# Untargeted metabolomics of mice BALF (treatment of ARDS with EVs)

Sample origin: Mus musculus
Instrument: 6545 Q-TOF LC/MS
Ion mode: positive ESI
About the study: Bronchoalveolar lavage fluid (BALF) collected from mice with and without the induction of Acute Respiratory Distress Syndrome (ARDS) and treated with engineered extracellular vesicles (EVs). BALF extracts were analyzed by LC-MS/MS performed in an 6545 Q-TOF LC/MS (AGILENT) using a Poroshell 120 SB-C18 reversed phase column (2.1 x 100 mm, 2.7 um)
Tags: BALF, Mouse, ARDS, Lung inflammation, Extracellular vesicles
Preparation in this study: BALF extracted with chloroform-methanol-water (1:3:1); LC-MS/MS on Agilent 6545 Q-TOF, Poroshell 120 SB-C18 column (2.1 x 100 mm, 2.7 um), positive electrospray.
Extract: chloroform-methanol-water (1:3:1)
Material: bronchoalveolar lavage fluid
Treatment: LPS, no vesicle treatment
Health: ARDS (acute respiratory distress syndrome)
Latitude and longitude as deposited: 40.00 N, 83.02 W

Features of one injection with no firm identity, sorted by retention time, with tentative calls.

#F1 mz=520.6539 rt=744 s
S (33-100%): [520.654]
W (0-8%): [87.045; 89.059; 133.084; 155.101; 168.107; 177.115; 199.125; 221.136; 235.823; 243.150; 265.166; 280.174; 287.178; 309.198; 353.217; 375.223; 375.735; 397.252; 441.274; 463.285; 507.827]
No confident match or formula.

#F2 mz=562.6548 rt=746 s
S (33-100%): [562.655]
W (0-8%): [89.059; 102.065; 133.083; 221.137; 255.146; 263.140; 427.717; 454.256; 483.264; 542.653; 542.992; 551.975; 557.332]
No confident match or formula.

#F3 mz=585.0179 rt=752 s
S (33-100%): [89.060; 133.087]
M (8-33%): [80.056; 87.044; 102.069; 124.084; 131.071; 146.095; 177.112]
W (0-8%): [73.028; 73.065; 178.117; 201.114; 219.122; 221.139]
Unknown.

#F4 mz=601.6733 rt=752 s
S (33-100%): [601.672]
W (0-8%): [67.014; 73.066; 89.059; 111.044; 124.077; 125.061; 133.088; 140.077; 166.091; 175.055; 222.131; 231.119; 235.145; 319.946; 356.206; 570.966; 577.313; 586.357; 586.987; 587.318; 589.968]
No annotation.

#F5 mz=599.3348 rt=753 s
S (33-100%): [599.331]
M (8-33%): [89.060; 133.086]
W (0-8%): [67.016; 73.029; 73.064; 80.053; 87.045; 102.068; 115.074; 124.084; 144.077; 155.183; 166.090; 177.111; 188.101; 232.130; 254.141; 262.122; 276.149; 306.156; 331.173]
Not annotated.

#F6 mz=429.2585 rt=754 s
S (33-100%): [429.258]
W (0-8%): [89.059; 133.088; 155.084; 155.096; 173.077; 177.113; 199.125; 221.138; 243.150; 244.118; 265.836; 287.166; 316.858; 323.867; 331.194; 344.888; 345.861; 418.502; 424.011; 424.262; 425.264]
Not annotated.

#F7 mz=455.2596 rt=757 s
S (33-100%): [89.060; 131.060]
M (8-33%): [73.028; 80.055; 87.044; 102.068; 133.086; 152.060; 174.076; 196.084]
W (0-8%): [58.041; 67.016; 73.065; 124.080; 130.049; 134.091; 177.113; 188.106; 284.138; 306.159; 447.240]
Not annotated.

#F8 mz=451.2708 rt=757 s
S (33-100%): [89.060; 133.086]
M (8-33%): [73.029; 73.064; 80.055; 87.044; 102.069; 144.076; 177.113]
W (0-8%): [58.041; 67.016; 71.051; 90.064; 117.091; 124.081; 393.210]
Unassigned.

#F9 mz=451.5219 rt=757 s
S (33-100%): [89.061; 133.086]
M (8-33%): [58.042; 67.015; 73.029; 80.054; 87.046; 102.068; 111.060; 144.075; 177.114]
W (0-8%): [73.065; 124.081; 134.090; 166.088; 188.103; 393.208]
No confident match or formula.

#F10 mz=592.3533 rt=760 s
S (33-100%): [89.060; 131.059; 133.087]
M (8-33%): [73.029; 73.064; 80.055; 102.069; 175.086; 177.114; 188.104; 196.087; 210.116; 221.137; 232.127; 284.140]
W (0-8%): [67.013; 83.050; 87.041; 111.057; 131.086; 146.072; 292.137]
No confident match or formula.

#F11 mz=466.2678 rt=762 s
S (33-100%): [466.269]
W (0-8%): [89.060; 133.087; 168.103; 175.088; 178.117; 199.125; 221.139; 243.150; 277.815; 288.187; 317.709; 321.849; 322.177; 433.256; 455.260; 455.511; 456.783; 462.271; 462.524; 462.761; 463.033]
Not annotated.

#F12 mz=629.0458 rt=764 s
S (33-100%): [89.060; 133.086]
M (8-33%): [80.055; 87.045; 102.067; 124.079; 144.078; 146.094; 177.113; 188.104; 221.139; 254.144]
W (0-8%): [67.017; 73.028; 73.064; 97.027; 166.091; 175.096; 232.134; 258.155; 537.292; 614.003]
No annotation.

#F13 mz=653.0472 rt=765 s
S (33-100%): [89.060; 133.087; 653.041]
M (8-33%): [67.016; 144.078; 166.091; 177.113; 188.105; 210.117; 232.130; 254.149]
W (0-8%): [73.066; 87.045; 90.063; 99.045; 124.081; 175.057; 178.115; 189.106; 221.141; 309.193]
No annotation.

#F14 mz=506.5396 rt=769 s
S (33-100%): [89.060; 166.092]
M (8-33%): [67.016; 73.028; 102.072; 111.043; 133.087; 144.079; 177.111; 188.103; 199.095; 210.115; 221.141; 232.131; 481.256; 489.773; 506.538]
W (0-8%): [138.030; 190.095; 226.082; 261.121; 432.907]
No annotation.

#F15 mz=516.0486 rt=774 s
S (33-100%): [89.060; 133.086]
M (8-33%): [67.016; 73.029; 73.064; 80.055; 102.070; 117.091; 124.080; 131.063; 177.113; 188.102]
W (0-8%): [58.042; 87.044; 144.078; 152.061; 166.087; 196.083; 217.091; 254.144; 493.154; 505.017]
Unassigned.

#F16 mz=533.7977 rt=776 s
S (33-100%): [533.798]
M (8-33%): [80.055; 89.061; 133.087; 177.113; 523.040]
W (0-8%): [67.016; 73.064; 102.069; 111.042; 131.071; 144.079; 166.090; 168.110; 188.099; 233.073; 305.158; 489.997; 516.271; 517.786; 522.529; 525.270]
Not annotated.

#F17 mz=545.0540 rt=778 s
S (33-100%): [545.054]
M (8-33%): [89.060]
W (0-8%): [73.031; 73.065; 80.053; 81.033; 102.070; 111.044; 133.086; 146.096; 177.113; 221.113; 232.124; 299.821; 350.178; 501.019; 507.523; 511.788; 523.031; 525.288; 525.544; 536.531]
Not annotated.

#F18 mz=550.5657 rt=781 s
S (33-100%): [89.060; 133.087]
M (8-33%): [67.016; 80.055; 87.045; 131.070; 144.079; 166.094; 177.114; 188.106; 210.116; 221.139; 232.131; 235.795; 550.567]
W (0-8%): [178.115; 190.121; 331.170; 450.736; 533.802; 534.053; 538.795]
No annotation.

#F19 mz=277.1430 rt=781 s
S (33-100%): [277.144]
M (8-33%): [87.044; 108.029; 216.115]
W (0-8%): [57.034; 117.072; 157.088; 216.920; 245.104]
Unknown.

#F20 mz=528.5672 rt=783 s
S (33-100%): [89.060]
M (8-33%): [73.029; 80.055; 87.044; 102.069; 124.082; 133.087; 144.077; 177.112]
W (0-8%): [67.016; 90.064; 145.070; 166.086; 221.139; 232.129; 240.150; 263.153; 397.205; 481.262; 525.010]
Unassigned.

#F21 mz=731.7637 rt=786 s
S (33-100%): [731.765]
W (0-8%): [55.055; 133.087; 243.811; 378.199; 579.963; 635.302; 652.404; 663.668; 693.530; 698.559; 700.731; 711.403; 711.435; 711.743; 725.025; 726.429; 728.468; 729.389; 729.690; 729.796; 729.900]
Not annotated.

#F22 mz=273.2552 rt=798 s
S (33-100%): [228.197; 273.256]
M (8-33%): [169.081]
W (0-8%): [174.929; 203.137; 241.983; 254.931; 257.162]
Tentative formulas, best first: C15H33N2O2+ (score 0.09, explains 35%). Losses from the precursor: C2H7N to 228.197.
